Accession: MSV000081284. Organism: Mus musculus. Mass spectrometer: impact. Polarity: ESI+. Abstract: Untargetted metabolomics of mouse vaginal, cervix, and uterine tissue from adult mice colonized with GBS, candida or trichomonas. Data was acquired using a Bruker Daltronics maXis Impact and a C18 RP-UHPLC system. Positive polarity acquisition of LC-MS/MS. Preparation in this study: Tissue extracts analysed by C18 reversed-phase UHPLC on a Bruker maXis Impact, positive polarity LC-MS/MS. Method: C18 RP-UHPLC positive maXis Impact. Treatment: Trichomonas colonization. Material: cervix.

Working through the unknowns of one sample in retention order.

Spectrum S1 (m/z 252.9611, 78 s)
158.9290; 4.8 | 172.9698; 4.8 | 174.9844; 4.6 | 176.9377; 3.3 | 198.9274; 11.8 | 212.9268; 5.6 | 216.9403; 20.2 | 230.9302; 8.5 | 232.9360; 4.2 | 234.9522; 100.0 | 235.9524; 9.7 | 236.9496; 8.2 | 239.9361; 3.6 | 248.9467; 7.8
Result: Reads as inorganic or metal-containing ion. Confidence 0.80.

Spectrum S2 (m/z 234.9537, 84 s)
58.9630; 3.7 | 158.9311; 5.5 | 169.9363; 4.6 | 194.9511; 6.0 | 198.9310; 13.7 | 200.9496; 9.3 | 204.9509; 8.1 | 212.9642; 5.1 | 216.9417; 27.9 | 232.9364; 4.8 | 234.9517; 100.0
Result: Reads as inorganic or metal-containing ion. Confidence 0.80.

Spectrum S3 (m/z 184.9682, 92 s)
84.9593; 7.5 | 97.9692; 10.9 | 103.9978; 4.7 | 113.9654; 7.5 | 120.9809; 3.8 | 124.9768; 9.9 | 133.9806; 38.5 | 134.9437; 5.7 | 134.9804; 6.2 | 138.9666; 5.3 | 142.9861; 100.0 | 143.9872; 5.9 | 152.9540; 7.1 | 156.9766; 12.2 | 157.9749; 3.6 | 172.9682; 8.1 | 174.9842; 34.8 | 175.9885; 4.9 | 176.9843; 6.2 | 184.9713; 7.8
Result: Reads as inorganic or metal-containing ion. Confidence 0.80.
